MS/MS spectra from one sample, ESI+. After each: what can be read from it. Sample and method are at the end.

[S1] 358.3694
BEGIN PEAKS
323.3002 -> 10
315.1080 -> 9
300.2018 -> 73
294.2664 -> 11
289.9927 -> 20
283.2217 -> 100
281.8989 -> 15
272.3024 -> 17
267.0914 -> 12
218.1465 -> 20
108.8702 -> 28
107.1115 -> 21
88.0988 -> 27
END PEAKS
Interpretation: Ion formula probably C22H48NO2+. A better scan would help confirm this. It comes off at 31.6 min.

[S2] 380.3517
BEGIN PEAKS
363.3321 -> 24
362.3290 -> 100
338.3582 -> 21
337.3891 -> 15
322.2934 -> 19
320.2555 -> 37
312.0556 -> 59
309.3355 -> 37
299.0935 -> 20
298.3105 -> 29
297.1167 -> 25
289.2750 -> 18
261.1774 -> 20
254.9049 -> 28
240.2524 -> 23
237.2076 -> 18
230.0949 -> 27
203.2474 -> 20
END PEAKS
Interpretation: Ion formula probably C22H47NNaO2+. This ion alone may not settle the call. Much of the strong signal is not assigned to this ion. It comes off at 31.6 min.

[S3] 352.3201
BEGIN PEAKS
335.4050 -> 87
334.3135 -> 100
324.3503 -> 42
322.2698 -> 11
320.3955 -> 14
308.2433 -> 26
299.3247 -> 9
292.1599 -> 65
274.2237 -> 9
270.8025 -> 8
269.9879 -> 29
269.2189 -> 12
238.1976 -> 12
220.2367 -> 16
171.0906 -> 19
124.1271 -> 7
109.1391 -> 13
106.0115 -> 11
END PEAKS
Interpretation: Ion formula probably C20H43NNaO2+. This ion alone may not settle the call. Much of the strong signal is not assigned to this ion. It comes off at 31.5 min.

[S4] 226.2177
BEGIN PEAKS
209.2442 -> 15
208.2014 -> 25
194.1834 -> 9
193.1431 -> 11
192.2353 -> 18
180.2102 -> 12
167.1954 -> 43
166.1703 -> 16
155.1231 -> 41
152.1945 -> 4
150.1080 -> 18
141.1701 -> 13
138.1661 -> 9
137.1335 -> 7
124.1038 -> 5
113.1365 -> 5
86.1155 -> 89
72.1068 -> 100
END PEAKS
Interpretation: Ion formula probably C14H28NO+. A better scan would help confirm this. Much of the strong signal is not assigned to this ion. It comes off at 31.6 min.

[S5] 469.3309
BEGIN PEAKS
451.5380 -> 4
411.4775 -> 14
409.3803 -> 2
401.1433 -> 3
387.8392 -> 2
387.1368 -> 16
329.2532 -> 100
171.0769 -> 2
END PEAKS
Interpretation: Ion formula probably C28H46NaO4+. A better scan would help confirm this. Much of the strong signal is not assigned to this ion. It comes off at 31.6 min.

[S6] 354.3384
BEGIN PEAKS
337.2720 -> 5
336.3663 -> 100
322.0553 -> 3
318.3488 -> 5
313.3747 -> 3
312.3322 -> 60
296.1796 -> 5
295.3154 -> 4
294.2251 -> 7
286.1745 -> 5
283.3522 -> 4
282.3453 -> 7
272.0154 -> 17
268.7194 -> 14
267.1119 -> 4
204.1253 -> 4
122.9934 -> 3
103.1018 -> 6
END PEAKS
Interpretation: Ion formula C22H44NO2+; adduct and structure open. A better scan would help confirm this. Much of the strong signal is not assigned to this ion. It comes off at 31.6 min.

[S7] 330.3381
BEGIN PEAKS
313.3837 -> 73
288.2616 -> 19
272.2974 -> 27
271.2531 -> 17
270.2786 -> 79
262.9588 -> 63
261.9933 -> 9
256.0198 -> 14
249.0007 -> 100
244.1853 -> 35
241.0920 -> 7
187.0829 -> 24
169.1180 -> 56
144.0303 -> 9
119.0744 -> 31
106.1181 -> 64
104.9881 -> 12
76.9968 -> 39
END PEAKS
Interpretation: Ion formula probably C20H44NO2+. Much of the strong signal is not assigned to this ion. It comes off at 31.6 min.

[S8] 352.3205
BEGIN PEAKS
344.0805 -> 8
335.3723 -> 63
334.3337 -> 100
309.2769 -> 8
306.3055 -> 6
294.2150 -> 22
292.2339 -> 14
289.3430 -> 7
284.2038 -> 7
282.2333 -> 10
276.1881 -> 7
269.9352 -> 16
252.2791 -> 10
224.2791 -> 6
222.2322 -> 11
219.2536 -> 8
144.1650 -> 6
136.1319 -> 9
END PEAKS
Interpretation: Ion formula probably C20H43NNaO2+. This ion alone may not settle the call. Much of the strong signal is not assigned to this ion. It comes off at 31.7 min.

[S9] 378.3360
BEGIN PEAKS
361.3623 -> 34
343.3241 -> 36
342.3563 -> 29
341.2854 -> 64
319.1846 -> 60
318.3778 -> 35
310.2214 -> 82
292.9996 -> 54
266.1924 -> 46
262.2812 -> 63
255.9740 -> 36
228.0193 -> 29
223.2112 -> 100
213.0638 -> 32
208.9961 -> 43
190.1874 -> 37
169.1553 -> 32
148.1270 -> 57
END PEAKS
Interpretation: Ion formula probably C22H45NNaO2+. This ion alone may not settle the call. Much of the strong signal is not assigned to this ion. It comes off at 31.6 min.

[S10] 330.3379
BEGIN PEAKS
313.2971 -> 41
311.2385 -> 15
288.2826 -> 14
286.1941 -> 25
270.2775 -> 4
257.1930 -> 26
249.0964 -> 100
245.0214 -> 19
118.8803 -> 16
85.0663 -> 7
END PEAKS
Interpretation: Ion formula probably C20H44NO2+. Much of the strong signal is not assigned to this ion. It comes off at 31.5 min.

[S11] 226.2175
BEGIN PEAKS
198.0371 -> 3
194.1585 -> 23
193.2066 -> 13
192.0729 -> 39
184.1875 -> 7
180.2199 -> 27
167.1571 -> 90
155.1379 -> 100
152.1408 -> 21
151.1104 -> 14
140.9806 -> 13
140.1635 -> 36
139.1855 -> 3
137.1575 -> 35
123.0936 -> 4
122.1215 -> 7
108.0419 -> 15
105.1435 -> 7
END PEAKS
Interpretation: Ion formula probably C14H28NO+. A better scan would help confirm this. Much of the strong signal is not assigned to this ion. It comes off at 31.7 min.

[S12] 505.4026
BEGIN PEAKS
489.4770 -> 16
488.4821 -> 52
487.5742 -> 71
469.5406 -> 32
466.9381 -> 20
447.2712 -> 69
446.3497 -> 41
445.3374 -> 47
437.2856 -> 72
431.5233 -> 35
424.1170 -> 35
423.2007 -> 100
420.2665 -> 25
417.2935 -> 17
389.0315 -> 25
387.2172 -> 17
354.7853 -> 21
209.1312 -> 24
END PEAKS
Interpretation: Ion formula probably C30H53N2O4+. A better scan would help confirm this. Much of the strong signal is not assigned to this ion. It comes off at 31.7 min.

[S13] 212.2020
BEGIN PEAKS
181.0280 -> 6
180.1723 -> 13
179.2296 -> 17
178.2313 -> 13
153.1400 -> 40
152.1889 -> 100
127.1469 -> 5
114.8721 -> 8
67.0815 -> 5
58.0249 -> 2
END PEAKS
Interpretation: Ion formula probably C13H26NO+. A better scan would help confirm this. Much of the strong signal is not assigned to this ion. It comes off at 31.7 min.

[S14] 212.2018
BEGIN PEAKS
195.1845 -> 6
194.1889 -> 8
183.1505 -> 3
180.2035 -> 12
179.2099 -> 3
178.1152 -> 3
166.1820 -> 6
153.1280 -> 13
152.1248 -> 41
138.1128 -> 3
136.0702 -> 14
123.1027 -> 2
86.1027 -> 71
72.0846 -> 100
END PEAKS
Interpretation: Ion formula probably C13H26NO+. Much of the strong signal is not assigned to this ion. It comes off at 31.5 min.

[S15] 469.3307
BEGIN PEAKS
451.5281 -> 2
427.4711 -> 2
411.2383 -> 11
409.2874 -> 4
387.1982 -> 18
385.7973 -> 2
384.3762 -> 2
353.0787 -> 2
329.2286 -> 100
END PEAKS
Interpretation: Ion formula probably C28H46NaO4+. A better scan would help confirm this. It comes off at 31.7 min.

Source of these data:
Organism: Homo sapiens
MS platform: LTQ Orbitrap Velos
Sample metadata: time: 48 h; strain: HEK293T; treatment: viral protein orf7b plasmid; material: cells
Dataset: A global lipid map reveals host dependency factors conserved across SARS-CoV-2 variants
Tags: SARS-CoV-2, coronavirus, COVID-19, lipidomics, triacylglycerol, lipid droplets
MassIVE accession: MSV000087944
